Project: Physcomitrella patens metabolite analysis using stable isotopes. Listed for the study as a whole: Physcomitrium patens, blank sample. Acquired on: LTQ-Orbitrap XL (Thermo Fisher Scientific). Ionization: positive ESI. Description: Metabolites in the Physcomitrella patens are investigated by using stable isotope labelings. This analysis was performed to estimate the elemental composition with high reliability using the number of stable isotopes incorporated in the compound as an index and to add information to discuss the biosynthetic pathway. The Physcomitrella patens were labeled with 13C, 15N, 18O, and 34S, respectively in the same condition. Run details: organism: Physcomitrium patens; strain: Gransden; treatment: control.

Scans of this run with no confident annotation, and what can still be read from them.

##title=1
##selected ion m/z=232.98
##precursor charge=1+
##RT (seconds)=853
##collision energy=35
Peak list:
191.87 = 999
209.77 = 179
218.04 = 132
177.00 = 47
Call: Reads as inorganic or metal-containing ion.

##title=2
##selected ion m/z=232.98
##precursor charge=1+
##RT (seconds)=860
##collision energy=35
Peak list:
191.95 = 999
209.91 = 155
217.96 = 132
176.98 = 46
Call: Reads as inorganic or metal-containing ion.

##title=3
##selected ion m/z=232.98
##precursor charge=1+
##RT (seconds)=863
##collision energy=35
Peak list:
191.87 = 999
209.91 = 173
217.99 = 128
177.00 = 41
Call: Reads as inorganic or metal-containing ion.

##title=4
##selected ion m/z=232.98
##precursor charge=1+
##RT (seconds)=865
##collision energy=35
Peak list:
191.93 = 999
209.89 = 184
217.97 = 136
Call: Reads as inorganic or metal-containing ion.

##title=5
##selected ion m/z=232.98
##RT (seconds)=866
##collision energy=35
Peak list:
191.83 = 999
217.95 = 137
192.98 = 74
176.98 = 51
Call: Reads as inorganic or metal-containing ion.

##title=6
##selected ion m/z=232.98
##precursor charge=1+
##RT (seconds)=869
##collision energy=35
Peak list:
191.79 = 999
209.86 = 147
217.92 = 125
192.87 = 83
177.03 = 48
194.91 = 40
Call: Reads as inorganic or metal-containing ion. This scan alone may not settle the call.

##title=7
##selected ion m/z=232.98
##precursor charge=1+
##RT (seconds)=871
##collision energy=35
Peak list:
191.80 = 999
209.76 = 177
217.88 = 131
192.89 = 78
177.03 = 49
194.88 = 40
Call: Reads as inorganic or metal-containing ion.

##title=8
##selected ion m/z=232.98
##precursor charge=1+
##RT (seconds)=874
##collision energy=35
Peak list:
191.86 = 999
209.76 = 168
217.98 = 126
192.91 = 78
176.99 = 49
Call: Reads as inorganic or metal-containing ion. This scan alone may not settle the call.

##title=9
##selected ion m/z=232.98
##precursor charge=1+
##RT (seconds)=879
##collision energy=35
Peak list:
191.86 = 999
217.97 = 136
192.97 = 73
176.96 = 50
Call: Reads as inorganic or metal-containing ion.

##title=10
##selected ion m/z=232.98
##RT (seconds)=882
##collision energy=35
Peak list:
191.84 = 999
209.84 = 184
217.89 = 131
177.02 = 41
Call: Reads as inorganic or metal-containing ion.

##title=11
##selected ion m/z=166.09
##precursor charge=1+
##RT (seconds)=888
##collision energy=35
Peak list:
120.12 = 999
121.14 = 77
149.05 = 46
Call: Tentative composition C9H12NO2+. This scan alone may not settle the call.

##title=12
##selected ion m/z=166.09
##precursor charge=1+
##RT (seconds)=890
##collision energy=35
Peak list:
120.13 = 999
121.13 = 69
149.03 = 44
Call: Tentative composition C9H12NO2+. This scan alone may not settle the call.

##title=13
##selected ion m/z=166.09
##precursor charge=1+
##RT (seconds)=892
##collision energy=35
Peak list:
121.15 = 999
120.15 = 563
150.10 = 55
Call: Tentative composition C9H12NO2+. This scan alone may not settle the call.

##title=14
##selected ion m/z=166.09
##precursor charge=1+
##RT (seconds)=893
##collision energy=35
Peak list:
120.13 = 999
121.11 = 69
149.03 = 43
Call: Tentative composition C9H12NO2+. This scan alone may not settle the call.

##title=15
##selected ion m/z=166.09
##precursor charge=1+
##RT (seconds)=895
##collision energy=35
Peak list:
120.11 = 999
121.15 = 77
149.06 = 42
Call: Tentative composition C9H12NO2+. This scan alone may not settle the call.

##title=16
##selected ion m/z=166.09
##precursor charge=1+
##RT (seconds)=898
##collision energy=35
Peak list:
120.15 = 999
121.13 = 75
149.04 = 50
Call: Tentative composition C9H12NO2+. This scan alone may not settle the call.

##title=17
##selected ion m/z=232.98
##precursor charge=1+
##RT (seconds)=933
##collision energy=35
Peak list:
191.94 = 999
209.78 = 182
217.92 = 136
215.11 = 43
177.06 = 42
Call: Reads as inorganic or metal-containing ion.

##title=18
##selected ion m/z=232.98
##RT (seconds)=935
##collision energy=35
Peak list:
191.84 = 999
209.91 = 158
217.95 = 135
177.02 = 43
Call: Reads as inorganic or metal-containing ion. This scan alone may not settle the call.

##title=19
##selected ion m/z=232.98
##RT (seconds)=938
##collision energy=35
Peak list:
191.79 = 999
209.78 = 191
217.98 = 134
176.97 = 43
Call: Reads as inorganic or metal-containing ion.

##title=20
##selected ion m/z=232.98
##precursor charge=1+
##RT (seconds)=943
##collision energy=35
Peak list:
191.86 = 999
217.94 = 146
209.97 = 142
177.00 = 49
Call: Reads as inorganic or metal-containing ion.

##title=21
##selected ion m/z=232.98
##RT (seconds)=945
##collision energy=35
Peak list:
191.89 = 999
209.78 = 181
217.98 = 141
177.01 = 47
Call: Reads as inorganic or metal-containing ion.

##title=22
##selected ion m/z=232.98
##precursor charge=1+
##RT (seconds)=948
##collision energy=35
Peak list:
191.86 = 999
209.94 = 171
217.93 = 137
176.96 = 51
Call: Reads as inorganic or metal-containing ion.

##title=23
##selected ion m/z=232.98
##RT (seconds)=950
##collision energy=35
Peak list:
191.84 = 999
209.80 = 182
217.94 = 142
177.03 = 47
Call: Reads as inorganic or metal-containing ion.

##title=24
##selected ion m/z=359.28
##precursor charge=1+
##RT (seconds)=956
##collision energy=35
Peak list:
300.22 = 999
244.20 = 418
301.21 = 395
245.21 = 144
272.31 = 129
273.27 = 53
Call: Tentative composition C21H35N4O+. This scan alone may not settle the call.
Ranked candidates for C21H34N4O [M+H]+: CC(=NN)C1(O)CCC2C3CCC4=CC(=NN)CCC4(C)C3CCC21C 30%; not listed 70%

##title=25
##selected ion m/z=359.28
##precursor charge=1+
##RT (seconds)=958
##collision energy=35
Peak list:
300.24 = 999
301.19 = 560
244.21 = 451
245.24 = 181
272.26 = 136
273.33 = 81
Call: Tentative composition C21H35N4O+. This scan alone may not settle the call.
